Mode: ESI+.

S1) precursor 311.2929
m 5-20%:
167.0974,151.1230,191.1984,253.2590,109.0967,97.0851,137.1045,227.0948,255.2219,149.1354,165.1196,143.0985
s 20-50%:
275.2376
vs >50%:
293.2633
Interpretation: Ion formula probably C20H39O2+. RT = 27.2 min

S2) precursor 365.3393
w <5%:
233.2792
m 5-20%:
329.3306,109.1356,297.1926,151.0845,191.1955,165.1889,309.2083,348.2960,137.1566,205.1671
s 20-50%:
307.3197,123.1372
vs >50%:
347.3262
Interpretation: Composition C24H45O2+; not identified further. This scan alone may not settle the call. RT = 27.0 min

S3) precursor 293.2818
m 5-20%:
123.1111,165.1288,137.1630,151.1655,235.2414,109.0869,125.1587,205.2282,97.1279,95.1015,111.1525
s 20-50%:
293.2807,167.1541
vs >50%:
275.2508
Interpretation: Composition C20H37O+; not identified further. This scan alone may not settle the call. Much of the strong signal is not assigned to this ion. RT = 26.1 min

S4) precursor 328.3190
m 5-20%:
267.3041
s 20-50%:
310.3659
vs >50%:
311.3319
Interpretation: Composition C20H42NO2+; not identified further. This scan alone may not settle the call. Much of the strong signal is not assigned to this ion. RT = 25.5 min

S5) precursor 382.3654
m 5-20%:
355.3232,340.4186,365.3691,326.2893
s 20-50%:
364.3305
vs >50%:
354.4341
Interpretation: Composition C24H48NO2+; not identified further. This scan alone may not settle the call. RT = 26.7 min

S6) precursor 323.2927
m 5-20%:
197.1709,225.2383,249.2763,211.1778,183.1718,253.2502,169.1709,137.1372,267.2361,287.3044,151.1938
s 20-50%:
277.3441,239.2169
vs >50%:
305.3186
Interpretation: Composition C21H39O2+; not identified further. This scan alone may not settle the call. Much of the strong signal is not assigned to this ion. RT = 26.2 min

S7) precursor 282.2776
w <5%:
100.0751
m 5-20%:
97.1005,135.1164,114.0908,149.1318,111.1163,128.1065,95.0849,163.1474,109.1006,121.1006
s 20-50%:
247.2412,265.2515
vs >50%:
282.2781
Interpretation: Precursor loses NH3 to 265.2515, H2O + NH3 to 247.2412. Fragments: 265.2515 C18H33O+, 247.2412 C18H31+, 149.1318 C11H17+, 135.1164 C10H15+, 114.0908 C6H12NO+, 97.1005 C7H13+. A weak lead: FA 18:1 amide, C18H35NO, [M+H]+. Confidence 0.53. RT = 26.5 min

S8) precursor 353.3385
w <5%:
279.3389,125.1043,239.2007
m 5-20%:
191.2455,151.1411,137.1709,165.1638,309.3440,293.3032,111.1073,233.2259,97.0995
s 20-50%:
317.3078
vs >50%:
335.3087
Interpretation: Composition C23H45O2+; not identified further. This scan alone may not settle the call. Much of the strong signal is not assigned to this ion. RT = 26.9 min

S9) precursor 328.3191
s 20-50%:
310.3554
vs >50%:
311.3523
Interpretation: Composition C20H42NO2+; not identified further. This scan alone may not settle the call. Much of the strong signal is not assigned to this ion. RT = 26.5 min

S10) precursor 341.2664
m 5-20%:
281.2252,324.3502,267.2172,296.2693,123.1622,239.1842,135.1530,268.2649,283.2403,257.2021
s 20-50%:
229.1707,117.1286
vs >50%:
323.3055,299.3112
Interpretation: Ion formula probably C20H37O4+. This scan alone may not settle the call. RT = 25.9 min

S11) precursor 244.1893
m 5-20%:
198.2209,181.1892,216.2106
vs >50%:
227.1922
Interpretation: Composition C13H26NO3+; not identified further. This scan alone may not settle the call. Much of the strong signal is not assigned to this ion. RT = 25.5 min

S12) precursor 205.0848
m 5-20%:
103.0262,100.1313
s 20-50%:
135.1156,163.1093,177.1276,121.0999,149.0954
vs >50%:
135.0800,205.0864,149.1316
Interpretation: Peaks explained: 149.0954 C10H13O+, 135.0800 C9H11O+, 121.0999 C9H13+. Ion formula probably C12H13O3+. RT = 25.8 min

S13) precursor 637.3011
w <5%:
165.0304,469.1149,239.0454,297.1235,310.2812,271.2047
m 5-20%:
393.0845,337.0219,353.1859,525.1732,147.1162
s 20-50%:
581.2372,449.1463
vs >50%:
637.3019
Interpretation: Fragment formulas: 449.1463 C19H31O8P2+, 393.0845 C15H23O8P2+. Ion formula probably C33H51O8P2+. Confidence 0.61. RT = 25.8 min.
Possible structures for C33H50O8P2 [M+H]+ (probability): CC(C)(C)c1ccc(OP2(=O)OCC3(CO2)COP(=O)(Oc2ccc(C(C)(C)C)cc2C(C)(C)C)OC3)c(C(C)(C)C)c1: 41%; something else: 59%

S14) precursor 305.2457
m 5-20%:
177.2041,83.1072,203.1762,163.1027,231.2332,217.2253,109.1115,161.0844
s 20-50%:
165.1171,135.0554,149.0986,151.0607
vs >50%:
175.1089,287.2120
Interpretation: Composition C20H33O2+; not identified further. This scan alone may not settle the call. Much of the strong signal is not assigned to this ion. RT = 25.8 min

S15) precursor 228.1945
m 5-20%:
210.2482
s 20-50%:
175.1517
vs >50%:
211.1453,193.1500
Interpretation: Ion formula probably C13H26NO2+. This scan alone may not settle the call. Much of the strong signal is not assigned to this ion. RT = 26.2 min

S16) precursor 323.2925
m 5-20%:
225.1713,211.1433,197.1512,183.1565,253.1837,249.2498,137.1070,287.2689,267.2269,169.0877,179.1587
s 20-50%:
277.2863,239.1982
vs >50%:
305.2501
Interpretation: Ion formula probably C21H39O2+. Much of the strong signal is not assigned to this ion. RT = 27.2 min

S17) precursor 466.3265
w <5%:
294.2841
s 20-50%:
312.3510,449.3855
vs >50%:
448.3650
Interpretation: Composition C23H49NO6P+; not identified further. This scan alone may not settle the call. Much of the strong signal is not assigned to this ion. RT = 26.8 min

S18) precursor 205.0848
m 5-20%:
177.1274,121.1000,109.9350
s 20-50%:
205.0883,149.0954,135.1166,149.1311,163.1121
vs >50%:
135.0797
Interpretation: Main product ions: 149.0954 C10H13O+, 135.0797 C9H11O+. Ion formula probably C12H13O3+. Confidence 0.71. RT = 26.8 min

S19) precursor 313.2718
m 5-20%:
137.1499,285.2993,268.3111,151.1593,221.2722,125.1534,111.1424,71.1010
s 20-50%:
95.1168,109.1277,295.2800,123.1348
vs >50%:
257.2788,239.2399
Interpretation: Ion formula probably C19H37O3+. This scan alone may not settle the call. Much of the strong signal is not assigned to this ion. RT = 25.6 min

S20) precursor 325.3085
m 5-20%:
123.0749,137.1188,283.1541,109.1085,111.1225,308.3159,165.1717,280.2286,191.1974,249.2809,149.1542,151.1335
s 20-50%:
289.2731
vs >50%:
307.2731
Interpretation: Composition C21H41O2+; not identified further. This scan alone may not settle the call. Much of the strong signal is not assigned to this ion. RT = 26.1 min

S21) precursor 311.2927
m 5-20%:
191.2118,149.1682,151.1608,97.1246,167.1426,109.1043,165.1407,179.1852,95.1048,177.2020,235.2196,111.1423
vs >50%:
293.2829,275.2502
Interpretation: Precursor loses H2O to 293.2829. Main product ions: 293.2829 C20H37O+, 167.1426 C11H19O+. Likely formula C20H38O2 ([M+H]+, ion C20H39O2+). RT = 25.9 min

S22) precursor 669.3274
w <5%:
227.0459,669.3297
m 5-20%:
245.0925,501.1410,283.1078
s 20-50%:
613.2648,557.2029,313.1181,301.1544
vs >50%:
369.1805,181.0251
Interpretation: Precursor loses C4H8 to 613.2648. Ranked ion formulas (unconfirmed): C41H46N2NaO5+ 0.17. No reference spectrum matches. RT = 26.0 min

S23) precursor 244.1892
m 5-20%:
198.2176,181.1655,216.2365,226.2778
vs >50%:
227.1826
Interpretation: Ion formula probably C13H26NO3+. Much of the strong signal is not assigned to this ion. RT = 26.6 min

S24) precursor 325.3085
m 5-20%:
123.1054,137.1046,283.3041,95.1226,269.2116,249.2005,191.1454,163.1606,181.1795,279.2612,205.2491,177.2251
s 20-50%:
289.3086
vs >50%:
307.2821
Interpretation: Composition C21H41O2+; not identified further. This scan alone may not settle the call. Much of the strong signal is not assigned to this ion. RT = 27.1 min

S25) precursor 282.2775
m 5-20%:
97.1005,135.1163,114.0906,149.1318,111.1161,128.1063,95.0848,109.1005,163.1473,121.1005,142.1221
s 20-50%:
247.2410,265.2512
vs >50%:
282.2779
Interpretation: Precursor loses NH3 to 265.2512, H2O + NH3 to 247.2410. Fragment formulas: 265.2512 C18H33O+, 247.2410 C18H31+, 97.1005 C7H13+. A weak lead: FA 18:1 amide, C18H35NO, [M+H]+. Confidence 0.61. RT = 25.4 min

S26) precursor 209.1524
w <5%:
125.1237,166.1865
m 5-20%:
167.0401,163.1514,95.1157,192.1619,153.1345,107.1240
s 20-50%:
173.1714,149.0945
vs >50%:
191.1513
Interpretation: Ion formula probably C13H21O2+. Much of the strong signal is not assigned to this ion. RT = 26.0 min

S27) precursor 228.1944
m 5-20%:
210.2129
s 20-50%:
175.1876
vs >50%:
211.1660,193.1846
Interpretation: Ion formula probably C13H26NO2+. Much of the strong signal is not assigned to this ion. RT = 27.2 min

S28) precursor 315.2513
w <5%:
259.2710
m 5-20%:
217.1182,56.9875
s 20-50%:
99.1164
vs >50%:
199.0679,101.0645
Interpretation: Composition C18H35O4+; not identified further. This scan alone may not settle the call. Much of the strong signal is not assigned to this ion. RT = 26.3 min

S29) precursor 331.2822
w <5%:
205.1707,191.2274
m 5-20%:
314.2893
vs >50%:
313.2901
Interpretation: Ion formula probably C19H39O4+. This scan alone may not settle the call. Much of the strong signal is not assigned to this ion. RT = 25.7 min

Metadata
Species: Homo sapiens
Instrument: LTQ Orbitrap Velos
Sample metadata: method: lipidomics, positive mode, HSS T3 column, LTQ Orbitrap Velos; time: 12 h; extract: MPLEx chloroform phase (lipids); material: primary human microvascular endothelial cells; treatment: icMERS-CoV infection
Title: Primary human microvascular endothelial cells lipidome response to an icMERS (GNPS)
